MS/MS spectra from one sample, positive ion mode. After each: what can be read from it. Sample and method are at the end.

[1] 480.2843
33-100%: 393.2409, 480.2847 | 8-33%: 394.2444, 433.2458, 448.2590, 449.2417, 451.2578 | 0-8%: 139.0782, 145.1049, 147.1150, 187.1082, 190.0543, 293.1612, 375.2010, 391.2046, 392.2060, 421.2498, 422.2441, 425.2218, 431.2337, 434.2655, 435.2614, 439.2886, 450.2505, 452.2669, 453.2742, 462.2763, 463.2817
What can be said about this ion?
Tentative formulas, best first: C29H36F2N3O+ 0.83. The first would be C29H35F2N3O as [M+H]+. Under C29H36F2N3O+: fragment formulas: 462.2763 C29H34F2N3+, 453.2742 C28H35F2N2O+, 451.2578 C28H33F2N2O+, 449.2417 C28H31F2N2O+, 448.2590 C28H32F2N3+, 435.2614 C28H33F2N2+, 433.2458 C28H31F2N2+, 431.2337 C28H29F2N2+, 422.2441 C26H30F2N3+, 421.2498 C27H31F2N2+, 393.2409 C27H31F2+. RT = 3.8 min

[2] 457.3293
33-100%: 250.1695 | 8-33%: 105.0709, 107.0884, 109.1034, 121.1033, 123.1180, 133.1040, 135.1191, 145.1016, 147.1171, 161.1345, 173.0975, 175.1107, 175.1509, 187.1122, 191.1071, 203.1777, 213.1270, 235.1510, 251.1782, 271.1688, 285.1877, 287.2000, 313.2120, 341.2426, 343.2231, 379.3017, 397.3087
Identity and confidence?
Ion formula probably C29H45O4+. The call may need more than this one scan. RT = 4.8 min

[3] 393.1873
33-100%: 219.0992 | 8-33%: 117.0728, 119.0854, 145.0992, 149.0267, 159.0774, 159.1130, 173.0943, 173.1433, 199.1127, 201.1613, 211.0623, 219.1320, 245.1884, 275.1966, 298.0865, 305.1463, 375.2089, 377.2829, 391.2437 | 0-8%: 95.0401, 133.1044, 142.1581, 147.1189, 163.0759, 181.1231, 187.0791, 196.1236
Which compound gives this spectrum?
Low-mass fragments fit 119.0854 C9H11+. RT = 4.8 min

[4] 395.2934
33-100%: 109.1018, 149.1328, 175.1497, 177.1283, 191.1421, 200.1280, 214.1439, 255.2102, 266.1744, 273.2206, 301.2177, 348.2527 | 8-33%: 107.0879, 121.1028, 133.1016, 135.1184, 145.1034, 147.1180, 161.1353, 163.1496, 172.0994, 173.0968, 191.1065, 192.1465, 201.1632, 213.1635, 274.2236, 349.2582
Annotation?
Ion formula probably C27H39O2+. Another ion of the same compound would help confirm this. RT = 4.9 min

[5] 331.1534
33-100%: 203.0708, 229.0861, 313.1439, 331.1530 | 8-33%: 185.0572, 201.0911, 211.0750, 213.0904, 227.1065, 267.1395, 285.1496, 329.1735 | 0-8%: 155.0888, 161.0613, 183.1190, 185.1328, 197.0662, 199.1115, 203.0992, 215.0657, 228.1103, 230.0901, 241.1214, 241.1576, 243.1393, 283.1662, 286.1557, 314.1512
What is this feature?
Precursor loses H2O to 313.1439, CH2O2 to 285.1496, CH2O2 + H2O to 267.1395. RT = 5.0 min

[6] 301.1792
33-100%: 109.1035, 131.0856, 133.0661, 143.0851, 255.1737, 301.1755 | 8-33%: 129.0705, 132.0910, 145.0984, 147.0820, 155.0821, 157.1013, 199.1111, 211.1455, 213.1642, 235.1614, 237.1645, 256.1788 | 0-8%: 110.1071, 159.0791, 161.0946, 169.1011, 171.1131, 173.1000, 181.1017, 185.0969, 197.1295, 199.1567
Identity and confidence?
Precursor loses CH2O2 + H2O to 237.1645. Low-mass fragments fit 157.1013 C12H13+, 131.0856 C10H11+, 129.0705 C10H9+. RT = 5.3 min

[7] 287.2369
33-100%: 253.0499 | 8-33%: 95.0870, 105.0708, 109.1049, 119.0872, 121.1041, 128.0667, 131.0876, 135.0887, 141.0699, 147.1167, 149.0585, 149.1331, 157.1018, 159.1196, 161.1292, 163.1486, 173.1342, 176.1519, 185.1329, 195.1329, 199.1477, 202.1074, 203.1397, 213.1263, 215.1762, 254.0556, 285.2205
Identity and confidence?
Composition C20H31O+; not identified further. Much of the strong signal is not assigned to this ion. RT = 5.6 min

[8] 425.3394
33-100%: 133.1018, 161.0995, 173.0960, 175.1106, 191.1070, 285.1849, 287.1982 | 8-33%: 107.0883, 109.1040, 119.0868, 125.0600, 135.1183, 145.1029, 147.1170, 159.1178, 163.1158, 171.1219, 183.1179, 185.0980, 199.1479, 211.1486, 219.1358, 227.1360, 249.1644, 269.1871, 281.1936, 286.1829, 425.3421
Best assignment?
Ion formula probably C29H45O2+. (p = 0.63). RT = 5.7 min.
Peaks: 119.0868 C9H11+; 125.0600 C7H9O2+; 133.1018 C10H13+; 135.1183 C10H15+; 145.1029 C11H13+; 147.1170 C11H15+; 159.1178 C12H15+; 173.0960 C12H13O+; 183.1179 C14H15+; 185.0980 C13H13O+; 191.1070 C12H15O2+; 199.1479 C15H19+; 211.1486 C16H19+; 285.1849 C19H25O2+; 425.3421 C29H45O2+ precursor

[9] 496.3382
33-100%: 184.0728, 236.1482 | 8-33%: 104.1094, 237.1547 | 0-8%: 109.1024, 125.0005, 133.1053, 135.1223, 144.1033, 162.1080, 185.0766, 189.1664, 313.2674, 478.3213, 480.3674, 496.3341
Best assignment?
Composition C24H51NO7P+; not identified further. A better scan would help confirm this. RT = 6.1 min

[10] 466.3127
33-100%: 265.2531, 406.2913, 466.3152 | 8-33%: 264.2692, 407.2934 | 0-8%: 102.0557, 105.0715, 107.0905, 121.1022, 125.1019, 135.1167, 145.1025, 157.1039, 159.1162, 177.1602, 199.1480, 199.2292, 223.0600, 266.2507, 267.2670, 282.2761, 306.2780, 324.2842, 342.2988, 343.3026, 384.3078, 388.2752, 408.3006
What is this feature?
C24H45NNaO6+; most likely C24H45NO6 as [M+Na]+. No structure assigned. RT = 7.1 min

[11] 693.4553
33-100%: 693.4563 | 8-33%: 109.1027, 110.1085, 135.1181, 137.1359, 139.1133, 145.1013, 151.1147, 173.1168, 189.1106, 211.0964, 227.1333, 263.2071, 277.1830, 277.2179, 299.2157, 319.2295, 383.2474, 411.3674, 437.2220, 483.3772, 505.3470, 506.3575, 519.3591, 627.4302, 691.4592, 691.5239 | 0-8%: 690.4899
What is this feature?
Low-mass fragments fit 145.1013 C11H13+, 139.1133 C9H15O+, 135.1181 C10H15+, 109.1027 C8H13+. RT = 8.2 min

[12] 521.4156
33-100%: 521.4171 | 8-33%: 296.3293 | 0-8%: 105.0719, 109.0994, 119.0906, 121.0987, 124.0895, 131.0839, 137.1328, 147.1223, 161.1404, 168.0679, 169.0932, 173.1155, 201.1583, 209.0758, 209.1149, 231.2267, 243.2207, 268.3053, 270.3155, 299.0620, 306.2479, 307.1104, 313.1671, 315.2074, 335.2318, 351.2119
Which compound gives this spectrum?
Composition C30H58NaO5+; not identified further. Another ion of the same compound would help confirm this. RT = 8.3 min

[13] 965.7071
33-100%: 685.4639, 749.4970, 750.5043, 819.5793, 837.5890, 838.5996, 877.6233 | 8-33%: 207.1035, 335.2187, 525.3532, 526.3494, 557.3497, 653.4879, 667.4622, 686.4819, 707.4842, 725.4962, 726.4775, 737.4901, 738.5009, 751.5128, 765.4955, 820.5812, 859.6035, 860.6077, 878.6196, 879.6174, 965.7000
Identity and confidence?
No confident match or formula. RT = 10.3 min

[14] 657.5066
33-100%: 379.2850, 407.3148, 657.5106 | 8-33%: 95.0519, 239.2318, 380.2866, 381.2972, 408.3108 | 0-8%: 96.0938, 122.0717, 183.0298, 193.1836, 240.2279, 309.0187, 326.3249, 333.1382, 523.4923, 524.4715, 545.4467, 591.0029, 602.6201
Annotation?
Ion formula probably C39H70NaO6+. RT = 11.8 min.
Peaks: 183.0298 C8H7O5+; 381.2972 C21H42NaO4+; 407.3148 C23H44NaO4+; 523.4923 C37H63O+; 657.5106 C39H70NaO6+ precursor

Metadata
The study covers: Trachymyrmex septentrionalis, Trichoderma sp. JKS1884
MS platform: maXis
Study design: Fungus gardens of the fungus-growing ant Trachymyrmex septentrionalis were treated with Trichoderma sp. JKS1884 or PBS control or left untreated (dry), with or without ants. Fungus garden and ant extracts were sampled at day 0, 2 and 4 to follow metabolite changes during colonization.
Treatment: untreated (dry)
Material: fungus garden
Extract: dichloromethane:methanol 2:1
Time: day 4
Title: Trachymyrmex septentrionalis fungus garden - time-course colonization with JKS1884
